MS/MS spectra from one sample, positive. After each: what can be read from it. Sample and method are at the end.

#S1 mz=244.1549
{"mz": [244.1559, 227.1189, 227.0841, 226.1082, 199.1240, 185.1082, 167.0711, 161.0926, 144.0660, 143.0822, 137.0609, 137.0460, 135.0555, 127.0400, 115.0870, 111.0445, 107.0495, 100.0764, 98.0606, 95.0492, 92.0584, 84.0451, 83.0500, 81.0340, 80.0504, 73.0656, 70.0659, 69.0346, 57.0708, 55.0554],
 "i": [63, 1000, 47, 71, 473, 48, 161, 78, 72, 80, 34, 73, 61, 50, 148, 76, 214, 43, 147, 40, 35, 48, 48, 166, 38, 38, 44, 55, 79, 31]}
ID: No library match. No confident formula. By mass alone: 144.0660 C6H10NO3+, 111.0445 C6H7O2+, 98.0606 C5H8NO+, 81.0340 C5H5O+. Eluted at 245 s.

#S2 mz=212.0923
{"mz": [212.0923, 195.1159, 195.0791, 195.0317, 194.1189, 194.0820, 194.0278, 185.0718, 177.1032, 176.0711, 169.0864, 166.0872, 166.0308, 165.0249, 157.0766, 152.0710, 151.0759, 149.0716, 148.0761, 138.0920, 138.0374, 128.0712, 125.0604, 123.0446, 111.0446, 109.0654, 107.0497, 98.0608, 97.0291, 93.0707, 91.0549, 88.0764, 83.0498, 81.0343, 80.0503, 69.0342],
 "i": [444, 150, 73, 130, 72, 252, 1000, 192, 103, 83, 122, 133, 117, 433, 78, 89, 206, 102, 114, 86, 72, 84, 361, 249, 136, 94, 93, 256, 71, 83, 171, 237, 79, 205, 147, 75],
 "ion": ["precursor", "", "", "", "", "C10H12NO3+ loss of H2O", "", "", "", "C10H10NO2+ loss of 2 H2O", "C9H13O3+ loss of HNCO", "C9H12NO2+ loss of CH2O2", "", "", "", "C8H10NO2+ loss of C2H4O2", "C9H11O2+ loss of CH3NO2", "", "C9H10NO+ loss of CH2O2 + H2O", "C8H12NO+ loss of C2H2O3", "", "C6H10NO2+ loss of C4H4O2", "C7H9O2+ loss of C3H5NO2", "C7H7O2+ loss of C3H7NO2", "C6H7O2+ loss of C4H7NO2", "C7H9O+ loss of C3H5NO3", "C7H7O+ loss of C3H7NO3", "C5H8NO+ loss of C5H6O3", "C5H5O2+ loss of C5H9NO2", "C7H9+ loss of C3H5NO4", "C7H7+ loss of C3H7NO4", "C4H10NO+ loss of C6H4O3", "C5H7O+ loss of C5H7NO3", "C5H5O+ loss of C5H9NO3", "C5H6N+ loss of C5H8O4", "C4H5O+ loss of C6H9NO3"]}
ID: Tentative composition C10H14NO4+. Eluted at 227 s.

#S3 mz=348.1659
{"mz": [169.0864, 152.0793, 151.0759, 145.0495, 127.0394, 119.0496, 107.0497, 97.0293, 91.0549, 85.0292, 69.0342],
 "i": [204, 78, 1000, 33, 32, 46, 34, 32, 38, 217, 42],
 "ion": ["C9H13O3+ loss of C6H13NO5", "", "C9H11O2+ loss of C6H15NO6", "", "", "C8H7O+", "", "", "", "C4H5O2+", "C4H5O+"]}
ID: [M+NH4]+ of C15H22O8; probably COc1cc(CCO)ccc1OC1OC(CO)C(O)C(O)C1O or a near isomer. Eluted at 223 s.
Ranked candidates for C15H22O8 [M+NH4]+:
  COc1cc(CCO)ccc1OC1OC(CO)C(O)C(O)C1O (0.12)
  COc1cc(CCOC2OC(CO)C(O)C(O)C2O)ccc1O (0.08)
  COc1ccc(CCO)cc1OC1OC(CO)C(O)C(O)C1O (in silico) (0.03)
  none of these (0.77)

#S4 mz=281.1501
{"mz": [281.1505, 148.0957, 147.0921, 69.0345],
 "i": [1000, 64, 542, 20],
 "ion": ["precursor", "", "C9H11N2+ loss of C5H10O4", ""]}
ID: Tentative composition C14H21N2O4+. Eluted at 233 s.

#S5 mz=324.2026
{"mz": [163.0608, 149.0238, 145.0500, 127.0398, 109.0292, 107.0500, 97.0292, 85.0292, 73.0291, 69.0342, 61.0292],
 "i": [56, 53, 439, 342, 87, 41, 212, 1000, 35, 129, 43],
 "ion": ["C6H11O5+ loss of C8H19NO2", "C8H5O3+ loss of C6H25NO4", "C6H9O4+ loss of C8H21NO3", "C6H7O3+ loss of C8H23NO4", "C6H5O2+", "C7H7O+", "C5H5O2+", "C4H5O2+", "", "C4H5O+", "C2H5O2+"]}
ID: Ion C14H30NO7+, likely [M+NH4]+ of C14H26O7; structure open. Eluted at 222 s.

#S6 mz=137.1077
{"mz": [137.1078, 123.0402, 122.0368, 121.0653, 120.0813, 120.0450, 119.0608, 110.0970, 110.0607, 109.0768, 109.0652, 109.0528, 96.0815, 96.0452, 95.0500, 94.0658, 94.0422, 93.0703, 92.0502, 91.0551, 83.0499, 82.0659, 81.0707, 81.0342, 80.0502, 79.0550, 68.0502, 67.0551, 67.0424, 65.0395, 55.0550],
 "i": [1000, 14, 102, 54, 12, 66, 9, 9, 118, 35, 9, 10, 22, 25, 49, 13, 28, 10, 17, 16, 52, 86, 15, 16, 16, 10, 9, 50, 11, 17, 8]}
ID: Tentative composition C8H13N2+. This spectrum alone may not be enough to confirm it. Eluted at 221 s.

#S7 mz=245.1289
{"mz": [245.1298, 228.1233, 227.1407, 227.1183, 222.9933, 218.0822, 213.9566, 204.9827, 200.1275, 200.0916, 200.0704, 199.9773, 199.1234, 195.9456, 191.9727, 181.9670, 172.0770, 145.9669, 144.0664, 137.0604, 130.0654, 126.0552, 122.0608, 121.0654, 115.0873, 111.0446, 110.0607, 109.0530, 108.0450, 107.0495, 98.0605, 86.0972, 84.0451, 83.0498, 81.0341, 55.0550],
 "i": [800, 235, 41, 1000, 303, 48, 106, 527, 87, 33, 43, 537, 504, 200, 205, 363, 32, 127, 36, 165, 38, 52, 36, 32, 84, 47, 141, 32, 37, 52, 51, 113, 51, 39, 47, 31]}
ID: Ion C14H17N2O2+, likely [M+H]+ of C14H16N2O2; structure open. Eluted at 237 s.

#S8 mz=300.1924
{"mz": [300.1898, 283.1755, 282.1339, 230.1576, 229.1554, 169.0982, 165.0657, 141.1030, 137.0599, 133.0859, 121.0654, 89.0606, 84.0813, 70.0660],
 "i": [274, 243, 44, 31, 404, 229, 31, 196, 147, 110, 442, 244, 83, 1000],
 "ion": ["precursor", "", "", "", "C11H21N2O3+ loss of C3H5NO", "C8H13N2O2+ loss of C6H13NO2", "", "C7H13N2O+ loss of C7H13NO3", "C8H9O2+ loss of C6H17N3O2", "", "C8H9O+ loss of C6H17N3O3", "", "C5H10N+", "C4H8N+"]}
ID: [M+H]+ of C14H25N3O4; a weak lead is Ala-Pro-Ile, CCC(C)C(NC(=O)C1CCCN1C(=O)C(C)N)C(=O)O or something close to it. Eluted at 225 s.
Ranked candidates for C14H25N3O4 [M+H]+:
  Ala-Pro-Ile, CCC(C)C(NC(=O)C1CCCN1C(=O)C(C)N)C(=O)O (0.12)
  Ala-Pro-Leu, CC(C)CC(NC(=O)C1CCCN1C(=O)C(C)N)C(=O)O (0.04)
  none of these (0.84)

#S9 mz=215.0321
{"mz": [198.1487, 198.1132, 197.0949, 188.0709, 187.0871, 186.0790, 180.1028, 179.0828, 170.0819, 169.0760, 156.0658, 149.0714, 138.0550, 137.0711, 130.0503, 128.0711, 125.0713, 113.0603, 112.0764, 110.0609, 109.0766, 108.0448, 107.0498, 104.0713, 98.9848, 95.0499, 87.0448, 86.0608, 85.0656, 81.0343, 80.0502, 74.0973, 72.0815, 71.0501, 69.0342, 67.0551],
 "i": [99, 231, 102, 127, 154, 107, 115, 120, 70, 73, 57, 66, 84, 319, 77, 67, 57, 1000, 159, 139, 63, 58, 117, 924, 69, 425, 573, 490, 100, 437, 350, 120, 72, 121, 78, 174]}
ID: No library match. No confident formula. By mass alone: 110.0609 C6H8NO+, 108.0448 C6H6NO+, 107.0498 C7H7O+, 95.0499 C6H7O+, 87.0448 C4H7O2+, 86.0608 C4H8NO+, 81.0343 C5H5O+, 80.0502 C5H6N+, 69.0342 C4H5O+. Eluted at 229 s.

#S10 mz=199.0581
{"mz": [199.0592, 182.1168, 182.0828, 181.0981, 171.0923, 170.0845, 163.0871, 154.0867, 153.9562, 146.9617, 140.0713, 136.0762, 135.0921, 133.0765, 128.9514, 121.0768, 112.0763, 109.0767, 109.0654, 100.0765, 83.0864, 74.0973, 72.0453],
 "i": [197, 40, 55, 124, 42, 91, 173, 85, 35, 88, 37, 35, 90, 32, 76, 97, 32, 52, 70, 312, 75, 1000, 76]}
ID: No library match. No confident formula. Eluted at 224 s.

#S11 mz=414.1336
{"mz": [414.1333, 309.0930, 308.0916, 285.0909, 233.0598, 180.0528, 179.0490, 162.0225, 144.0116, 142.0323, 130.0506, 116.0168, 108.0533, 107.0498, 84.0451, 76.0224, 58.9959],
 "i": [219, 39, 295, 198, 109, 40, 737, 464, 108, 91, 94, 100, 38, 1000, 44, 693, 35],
 "ion": ["precursor", "", "C15H16O7+•", "C12H17N2O4S+ loss of C5H7NO3", "C8H13N2O4S+ loss of C9H11NO3", "", "C5H11N2O3S+", "C5H8NO3S+", "C5H6NO2S+", "C6H8NOS+", "C5H8NO3+", "C4H6NOS+", "", "C7H7O+", "C4H6NO+", "C2H6NS+", ""]}
ID: [M+H]+ of C17H23N3O7S; a weak lead is S-(4-Hydroxybenzyl)glutathione, NC(CCC(=O)NC(CSCc1ccc(O)cc1)C(=O)NCC(=O)O)C(=O)O or something close to it. Eluted at 242 s.
Ranked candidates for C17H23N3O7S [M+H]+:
  S-(4-Hydroxybenzyl)glutathione, NC(CCC(=O)NC(CSCc1ccc(O)cc1)C(=O)NCC(=O)O)C(=O)O (0.08)
  NC(CCC(=O)NC(CSCc1ccccc1O)C(=O)NCC(=O)O)C(=O)O (0.03)
  none of these (0.89)

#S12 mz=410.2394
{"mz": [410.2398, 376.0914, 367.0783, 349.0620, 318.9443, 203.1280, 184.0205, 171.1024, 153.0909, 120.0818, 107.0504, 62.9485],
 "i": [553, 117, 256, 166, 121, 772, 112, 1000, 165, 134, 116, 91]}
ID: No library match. No confident formula. By mass alone: 171.1024 C9H15O3+, 120.0818 C8H10N+. Eluted at 225 s.

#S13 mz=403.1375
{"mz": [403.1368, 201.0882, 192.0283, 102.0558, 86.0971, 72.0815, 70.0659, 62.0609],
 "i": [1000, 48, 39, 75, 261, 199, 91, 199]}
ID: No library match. No confident formula. By mass alone: 102.0558 C4H8NO2+, 86.0971 C5H12N+, 72.0815 C4H10N+, 70.0659 C4H8N+, 62.0609 C2H8NO+. Commonly read as 86.0971 (leucine or isoleucine immonium), 70.0659 (proline immonium), though other structures fit. Eluted at 226 s.

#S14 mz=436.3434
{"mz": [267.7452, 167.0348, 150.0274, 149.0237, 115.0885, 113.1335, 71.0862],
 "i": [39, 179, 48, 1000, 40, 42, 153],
 "ion": ["", "C8H7O4+", "", "C8H5O3+", "", "C8H17+", "C5H11+"]}
ID: Ion C26H46NO4+, likely [M+NH4]+ of C26H42O4; structure open. Eluted at 239 s.
Ranked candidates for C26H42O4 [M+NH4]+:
  Dinonyl phthalate, CCCCCCCCCOC(=O)c1ccccc1C(=O)OCCCCCCCCC (0.10)
  dinonan-2-yl benzene-1,3-dicarboxylate, CCCCCCCC(C)OC(=O)c1cccc(C(=O)OC(C)CCCCCCC)c1 (0.03)
  Di(2,6-dimethyl-4-heptyl) phthalate, CC(C)CC(CC(C)C)OC(=O)c1ccccc1C(=O)OC(CC(C)C)CC(C)C (0.03)
  none of these (0.84)

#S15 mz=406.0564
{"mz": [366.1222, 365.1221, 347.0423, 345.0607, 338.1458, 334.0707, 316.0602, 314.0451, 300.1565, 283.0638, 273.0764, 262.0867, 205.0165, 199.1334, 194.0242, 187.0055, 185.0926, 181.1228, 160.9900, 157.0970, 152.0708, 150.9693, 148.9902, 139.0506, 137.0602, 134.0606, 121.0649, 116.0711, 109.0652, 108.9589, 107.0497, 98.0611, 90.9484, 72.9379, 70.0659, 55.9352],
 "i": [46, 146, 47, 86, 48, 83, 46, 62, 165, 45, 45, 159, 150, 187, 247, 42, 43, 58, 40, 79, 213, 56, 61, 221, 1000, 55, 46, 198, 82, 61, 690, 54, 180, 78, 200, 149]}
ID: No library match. No confident formula. By mass alone: 139.0506 C6H7N2O2+, 116.0711 C5H10NO2+, 109.0652 C7H9O+, 107.0497 C7H7O+, 70.0659 C4H8N+. Commonly read as 70.0659 (proline immonium), though other structures fit. Eluted at 227 s.

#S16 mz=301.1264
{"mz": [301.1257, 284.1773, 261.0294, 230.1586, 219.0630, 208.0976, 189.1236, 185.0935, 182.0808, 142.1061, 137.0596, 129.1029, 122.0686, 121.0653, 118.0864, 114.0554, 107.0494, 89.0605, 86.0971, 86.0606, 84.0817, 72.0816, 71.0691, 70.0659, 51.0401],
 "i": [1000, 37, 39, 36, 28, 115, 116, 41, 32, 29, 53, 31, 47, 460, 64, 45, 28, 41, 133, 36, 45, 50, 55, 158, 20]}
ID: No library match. No confident formula. By mass alone: 129.1029 C6H13N2O+, 121.0653 C8H9O+, 118.0864 C5H12NO2+, 114.0554 C5H8NO2+, 107.0494 C7H7O+, 89.0605 C4H9O2+, 86.0971 C5H12N+, 86.0606 C4H8NO+, 84.0817 C5H10N+, 72.0816 C4H10N+, 70.0659 C4H8N+. Commonly read as 86.0971 (leucine or isoleucine immonium), 70.0659 (proline immonium), though other structures fit. Eluted at 223 s.

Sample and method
Sample origin: Cyrtopodium glutiniferum
Acquired on: Q Exactive Plus
Preparation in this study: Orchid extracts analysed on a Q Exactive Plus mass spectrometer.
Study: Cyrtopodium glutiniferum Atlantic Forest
